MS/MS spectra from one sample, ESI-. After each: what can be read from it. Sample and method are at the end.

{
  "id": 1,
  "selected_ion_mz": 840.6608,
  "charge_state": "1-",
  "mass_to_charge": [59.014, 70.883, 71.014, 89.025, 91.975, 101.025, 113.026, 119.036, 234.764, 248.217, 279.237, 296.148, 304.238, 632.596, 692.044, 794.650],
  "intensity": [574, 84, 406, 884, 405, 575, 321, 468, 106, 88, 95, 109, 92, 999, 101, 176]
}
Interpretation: Ion formula probably C48H90NO10-. It comes off at 859 s. CE 27.5.
Assigned peaks: 59.014: C2H3O2-; 71.014: C3H3O2-; 89.025: C3H5O3-; 101.025: C4H5O3-; 113.026: C5H5O3-; 119.036: C4H7O4-; 296.148: C22H18N-; 632.596: C41H78NO3-; 794.650: C47H88NO8- loss of CH2O2

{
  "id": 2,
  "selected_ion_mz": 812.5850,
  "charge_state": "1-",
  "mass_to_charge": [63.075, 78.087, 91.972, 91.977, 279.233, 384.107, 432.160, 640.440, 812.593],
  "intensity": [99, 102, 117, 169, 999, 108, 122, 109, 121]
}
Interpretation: Ion formula probably C45H83NO9P-. A better scan would help confirm this. It comes off at 857 s. CE 27.5.
Assigned peaks: 279.233: C18H31O2-; 812.593: C45H83NO9P- precursor

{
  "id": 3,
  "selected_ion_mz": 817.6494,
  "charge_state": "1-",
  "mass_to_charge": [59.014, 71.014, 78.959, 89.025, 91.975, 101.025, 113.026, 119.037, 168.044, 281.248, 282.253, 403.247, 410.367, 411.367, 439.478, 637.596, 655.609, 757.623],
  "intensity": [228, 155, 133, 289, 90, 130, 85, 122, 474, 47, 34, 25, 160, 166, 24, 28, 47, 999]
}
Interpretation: Probably SM 39:1;O2, C44H89N2O6P, as [M+HCOO]-. It comes off at 847 s. CE 27.5.
Assigned peaks: 59.014: C2H3O2-; 71.014: C3H3O2-; 78.959: O3P-; 89.025: C3H5O3-; 101.025: C4H5O3-; 113.026: C5H5O3-; 119.037: C4H7O4-; 168.044: C4H11NO4P-; 281.248: C18H33O2-; 410.367: C25H48NO3-; 411.367: C29H47O-; 757.623: C43H86N2O6P- loss of C2H4O2

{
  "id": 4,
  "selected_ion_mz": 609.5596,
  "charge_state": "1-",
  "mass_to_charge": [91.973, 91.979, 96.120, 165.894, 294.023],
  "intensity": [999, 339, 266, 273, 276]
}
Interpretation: Reads as inorganic or metal-containing ion. It comes off at 822 s. CE 27.5.

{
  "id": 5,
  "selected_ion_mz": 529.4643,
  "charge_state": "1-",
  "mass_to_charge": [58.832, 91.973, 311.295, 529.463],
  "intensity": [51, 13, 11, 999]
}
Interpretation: Ion formula probably C35H61O3-. A better scan would help confirm this. It comes off at 870 s. CE 27.5.

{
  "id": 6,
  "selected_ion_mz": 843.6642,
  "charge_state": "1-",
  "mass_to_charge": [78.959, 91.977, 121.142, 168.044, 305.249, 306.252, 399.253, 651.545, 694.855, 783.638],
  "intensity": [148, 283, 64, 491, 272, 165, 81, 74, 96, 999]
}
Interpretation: Ion formula probably C47H92N2O8P-. A better scan would help confirm this. It comes off at 853 s. CE 27.5.
Assigned peaks: 78.959: O3P-; 783.638: C45H88N2O6P- loss of C2H4O2

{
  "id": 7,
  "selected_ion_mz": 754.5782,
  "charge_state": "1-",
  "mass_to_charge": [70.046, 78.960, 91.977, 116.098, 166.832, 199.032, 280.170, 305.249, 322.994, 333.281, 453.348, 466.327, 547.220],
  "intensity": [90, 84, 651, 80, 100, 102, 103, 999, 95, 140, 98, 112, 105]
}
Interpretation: Likely formula C43H82NO7P ([M-H]-, ion C43H81NO7P-). A better scan would help confirm this. It comes off at 834 s. CE 27.5.
Assigned peaks: 78.960: O3P-; 305.249: C20H33O2-; 333.281: C22H37O2-

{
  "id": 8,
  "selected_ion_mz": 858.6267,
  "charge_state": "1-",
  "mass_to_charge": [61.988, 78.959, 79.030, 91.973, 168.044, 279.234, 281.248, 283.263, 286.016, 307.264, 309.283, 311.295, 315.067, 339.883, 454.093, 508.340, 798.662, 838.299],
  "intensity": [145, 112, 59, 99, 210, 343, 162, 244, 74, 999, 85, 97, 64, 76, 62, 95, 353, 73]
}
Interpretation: Ion formula probably C47H89NO10P-. It comes off at 865 s. CE 27.5.
Assigned peaks: 78.959: O3P-; 168.044: C4H11NO4P-; 279.234: C18H31O2-; 281.248: C18H33O2-; 283.263: C18H35O2-; 307.264: C20H35O2-; 309.283: C20H37O2-; 311.295: C20H39O2-; 508.340: C25H51NO7P-

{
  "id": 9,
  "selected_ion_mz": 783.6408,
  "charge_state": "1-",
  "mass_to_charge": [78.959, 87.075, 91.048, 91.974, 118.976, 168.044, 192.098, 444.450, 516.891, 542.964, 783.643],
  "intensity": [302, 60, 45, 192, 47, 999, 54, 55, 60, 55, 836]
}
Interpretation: Ion formula probably C45H88N2O6P-. This ion alone may not settle the call. It comes off at 831 s. CE 27.5.
Assigned peaks: 78.959: O3P-; 168.044: C4H11NO4P-; 783.643: C45H88N2O6P- precursor

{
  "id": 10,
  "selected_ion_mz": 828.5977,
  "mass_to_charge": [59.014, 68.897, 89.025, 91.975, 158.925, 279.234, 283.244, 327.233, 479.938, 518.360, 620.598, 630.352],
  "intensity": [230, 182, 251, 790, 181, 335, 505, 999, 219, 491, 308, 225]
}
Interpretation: A weak lead: PE O-44:8, C49H84NO7P, [M-H]-. A better scan would help confirm this. It comes off at 842 s. CE 27.5.
Assigned peaks: 59.014: C2H3O2-; 89.025: C3H5O3-; 279.234: C18H31O2-; 283.244: C21H31-; 518.360: C27H53NO6P-

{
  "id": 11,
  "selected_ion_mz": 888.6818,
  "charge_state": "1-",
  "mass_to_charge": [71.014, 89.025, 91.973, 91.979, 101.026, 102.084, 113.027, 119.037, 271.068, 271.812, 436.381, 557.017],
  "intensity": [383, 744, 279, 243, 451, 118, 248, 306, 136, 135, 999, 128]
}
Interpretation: Ion formula probably C49H94NO12-. A better scan would help confirm this. It comes off at 838 s. CE 27.5.
Assigned peaks: 71.014: C3H3O2-; 89.025: C3H5O3-; 101.026: C4H5O3-; 119.037: C4H7O4-; 271.068: C8H15O10-; 436.381: C27H50NO3-

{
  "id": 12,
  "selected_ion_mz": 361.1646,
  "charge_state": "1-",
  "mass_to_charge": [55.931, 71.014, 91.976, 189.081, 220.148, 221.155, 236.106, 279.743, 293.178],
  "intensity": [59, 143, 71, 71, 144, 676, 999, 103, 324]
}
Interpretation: Tentative formulas, best first: C20H25O6- (score 0.78, explains 80%). Top candidate: [M-H]- of C20H26O6. If C20H25O6-: peaks explained: 221.155 C14H21O2-, 71.014 C3H3O2-. It comes off at 865 s. CE 27.5.

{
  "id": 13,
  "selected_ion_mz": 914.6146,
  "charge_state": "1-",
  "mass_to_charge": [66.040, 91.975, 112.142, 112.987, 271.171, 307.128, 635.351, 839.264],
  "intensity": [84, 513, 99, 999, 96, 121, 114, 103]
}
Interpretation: Ion formula probably C47H90NNaO12P-. This ion alone may not settle the call. It comes off at 854 s. CE 27.5.
Assigned peaks: 635.351: C29H57NaO11P-

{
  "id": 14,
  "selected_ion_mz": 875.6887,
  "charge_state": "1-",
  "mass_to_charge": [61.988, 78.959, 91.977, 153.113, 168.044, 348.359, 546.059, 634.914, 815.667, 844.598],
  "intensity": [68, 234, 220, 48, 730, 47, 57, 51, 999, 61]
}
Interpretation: Probably SM 42:1;O3, C47H95N2O7P, as [M+HCOO]-. It comes off at 831 s. CE 27.5.
Assigned peaks: 78.959: O3P-; 168.044: C4H11NO4P-; 815.667: C46H92N2O7P- loss of C2H4O2

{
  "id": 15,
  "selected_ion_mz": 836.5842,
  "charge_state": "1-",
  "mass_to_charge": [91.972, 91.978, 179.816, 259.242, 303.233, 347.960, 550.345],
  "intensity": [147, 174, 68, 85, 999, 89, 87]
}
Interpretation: Likely formula C46H82NO7P ([M+HCOO]-, ion C47H83NO9P-). Class: Glycerophospholipids. A better scan would help confirm this. It comes off at 831 s. CE 27.5.
Assigned peaks: 259.242: C19H31-; 303.233: C20H31O2-

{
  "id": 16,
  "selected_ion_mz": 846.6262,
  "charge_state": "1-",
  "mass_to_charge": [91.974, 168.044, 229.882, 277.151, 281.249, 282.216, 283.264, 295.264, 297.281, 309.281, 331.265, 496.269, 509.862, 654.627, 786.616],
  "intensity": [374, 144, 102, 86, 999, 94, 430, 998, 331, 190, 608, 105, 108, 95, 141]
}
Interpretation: Likely formula C45H88NO8P ([M+HCOO]-, ion C46H89NO10P-). A better scan would help confirm this. It comes off at 841 s. CE 27.5.
Assigned peaks: 281.249: C18H33O2-; 283.264: C18H35O2-; 295.264: C19H35O2-; 297.281: C19H37O2-; 309.281: C20H37O2-; 331.265: C22H35O2-; 496.269: C22H43NO9P-

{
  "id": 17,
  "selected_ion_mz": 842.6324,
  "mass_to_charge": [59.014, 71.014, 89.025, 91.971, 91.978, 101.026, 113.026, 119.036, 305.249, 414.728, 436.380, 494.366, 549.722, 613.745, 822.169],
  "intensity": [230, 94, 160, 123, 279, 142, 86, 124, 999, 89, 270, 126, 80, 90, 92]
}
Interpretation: Low-mass fragments fit 113.026 C5H5O3-, 71.014 C3H3O2-, 59.014 C2H3O2-. It comes off at 848 s. CE 27.5.

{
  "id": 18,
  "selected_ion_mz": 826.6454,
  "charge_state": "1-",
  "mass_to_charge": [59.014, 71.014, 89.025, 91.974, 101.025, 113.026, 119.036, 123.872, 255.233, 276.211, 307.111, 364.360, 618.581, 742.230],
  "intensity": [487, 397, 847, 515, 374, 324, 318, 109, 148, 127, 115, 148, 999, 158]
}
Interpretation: Ion formula probably C47H88NO10-. This ion alone may not settle the call. It comes off at 835 s. CE 27.5.
Assigned peaks: 59.014: C2H3O2-; 71.014: C3H3O2-; 89.025: C3H5O3-; 101.025: C4H5O3-; 113.026: C5H5O3-; 119.036: C4H7O4-; 255.233: C16H31O2-; 364.360: C24H46NO-; 618.581: C40H76NO3-

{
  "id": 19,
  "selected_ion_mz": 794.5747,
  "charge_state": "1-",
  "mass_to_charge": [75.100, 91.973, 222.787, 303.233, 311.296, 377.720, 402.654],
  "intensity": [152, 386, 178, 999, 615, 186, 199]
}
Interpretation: Probably PE 38:1, C43H84NO8P, as [M+Na-2H]-. This ion alone may not settle the call. It comes off at 822 s. CE 27.5.
Assigned peaks: 311.296: C20H39O2-

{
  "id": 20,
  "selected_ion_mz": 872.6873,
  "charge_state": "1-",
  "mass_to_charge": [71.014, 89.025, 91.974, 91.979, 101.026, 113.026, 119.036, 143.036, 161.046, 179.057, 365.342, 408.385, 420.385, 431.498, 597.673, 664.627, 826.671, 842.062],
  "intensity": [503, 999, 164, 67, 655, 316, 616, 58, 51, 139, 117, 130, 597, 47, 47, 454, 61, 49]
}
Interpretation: Ion formula probably C49H94NO11-. It comes off at 862 s. CE 27.5.
Assigned peaks: 71.014: C3H3O2-; 89.025: C3H5O3-; 101.026: C4H5O3-; 113.026: C5H5O3-; 119.036: C4H7O4-; 143.036: C6H7O4-; 161.046: C6H9O5-; 179.057: C6H11O6-; 365.342: C24H45O2-; 408.385: C26H50NO2-; 420.385: C27H50NO2-; 664.627: C42H82NO4-

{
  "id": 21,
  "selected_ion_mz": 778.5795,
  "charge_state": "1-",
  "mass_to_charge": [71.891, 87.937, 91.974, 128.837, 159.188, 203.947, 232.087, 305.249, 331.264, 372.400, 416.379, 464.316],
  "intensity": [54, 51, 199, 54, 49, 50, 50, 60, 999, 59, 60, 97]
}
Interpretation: Probably PE O-40:5, C45H82NO7P, as [M-H]-. A better scan would help confirm this. It comes off at 850 s. CE 27.5.
Assigned peaks: 305.249: C20H33O2-; 331.264: C22H35O2-; 464.316: C23H47NO6P-

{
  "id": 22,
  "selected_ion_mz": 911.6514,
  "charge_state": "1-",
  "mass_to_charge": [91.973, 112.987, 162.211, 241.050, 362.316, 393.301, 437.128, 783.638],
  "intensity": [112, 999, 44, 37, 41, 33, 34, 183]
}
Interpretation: Ion formula probably C48H93N2NaO10P-. This ion alone may not settle the call. It comes off at 831 s. CE 27.5.

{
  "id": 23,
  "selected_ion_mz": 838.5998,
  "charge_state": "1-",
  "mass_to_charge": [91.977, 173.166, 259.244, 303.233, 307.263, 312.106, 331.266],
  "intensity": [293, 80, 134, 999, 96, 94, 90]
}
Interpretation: Likely formula C46H84NO7P ([M+HCOO]-, ion C47H85NO9P-). Class: Glycerophospholipids. It comes off at 854 s. CE 27.5.
Assigned peaks: 259.244: C19H31-; 303.233: C20H31O2-; 307.263: C20H35O2-; 312.106: C21H14NO2-; 331.266: C22H35O2-

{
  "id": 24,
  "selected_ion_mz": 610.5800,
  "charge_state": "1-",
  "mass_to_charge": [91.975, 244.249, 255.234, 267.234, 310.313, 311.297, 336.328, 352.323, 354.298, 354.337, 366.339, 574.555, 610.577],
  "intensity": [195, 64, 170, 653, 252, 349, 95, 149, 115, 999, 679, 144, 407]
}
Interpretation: A weak lead: Cer 38:0;O3, C38H77NO4, [M-H]-. This ion alone may not settle the call. It comes off at 838 s. CE 27.5.
Assigned peaks: 255.234: C16H31O2-; 267.234: C17H31O2-; 310.313: C20H40NO-; 311.297: C20H39O2-; 336.328: C22H42NO-; 352.323: C22H42NO2-; 354.337: C22H44NO2-; 366.339: C23H44NO2-; 574.555: C38H72NO2- loss of 2 H2O; 610.577: C38H76NO4- precursor

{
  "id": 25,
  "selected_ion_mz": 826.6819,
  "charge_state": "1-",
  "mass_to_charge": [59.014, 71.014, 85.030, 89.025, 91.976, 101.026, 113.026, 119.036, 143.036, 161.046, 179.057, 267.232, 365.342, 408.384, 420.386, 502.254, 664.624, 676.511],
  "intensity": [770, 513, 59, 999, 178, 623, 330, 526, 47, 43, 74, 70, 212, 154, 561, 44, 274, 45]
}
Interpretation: Probably HexCer 42:1;O3, C48H93NO9, as [M-H]-. It comes off at 862 s. CE 27.5.
Assigned peaks: 59.014: C2H3O2-; 71.014: C3H3O2-; 85.030: C4H5O2-; 89.025: C3H5O3-; 101.026: C4H5O3-; 113.026: C5H5O3-; 119.036: C4H7O4-; 143.036: C6H7O4-; 161.046: C6H9O5-; 179.057: C6H11O6-; 267.232: C17H31O2-; 365.342: C24H45O2-; 408.384: C26H50NO2-; 420.386: C27H50NO2-; 664.624: C42H82NO4-

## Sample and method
Species: Mus musculus
Mass spectrometer: Thermo Q Exactive Orbitrap
Study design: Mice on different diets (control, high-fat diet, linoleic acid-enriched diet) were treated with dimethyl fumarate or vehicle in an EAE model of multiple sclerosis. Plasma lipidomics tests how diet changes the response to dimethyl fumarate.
Treatment: dimethyl fumarate
Medium: linoleic acid-enriched diet
Material: blood plasma
This injection: diet: LA; sample source: Plasma
Dataset: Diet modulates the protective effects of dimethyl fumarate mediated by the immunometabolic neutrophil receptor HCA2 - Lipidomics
